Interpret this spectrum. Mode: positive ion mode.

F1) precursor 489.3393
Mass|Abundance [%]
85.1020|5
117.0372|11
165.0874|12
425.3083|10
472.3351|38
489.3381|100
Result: By mass alone: 85.1020 C6H13+. Ranked ion formulas (unconfirmed): C25H49N2O5S+, score 0.15. Retention 189 s.

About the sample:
Acquired on: 6560 Q-TOF LC/MS
Preparation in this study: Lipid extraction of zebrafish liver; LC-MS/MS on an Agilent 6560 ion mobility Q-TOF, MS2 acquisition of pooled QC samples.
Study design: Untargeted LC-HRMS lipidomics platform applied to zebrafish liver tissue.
Sample metadata: run type: pooled QC
Title: Lipidomics of zebrafish liver tissues
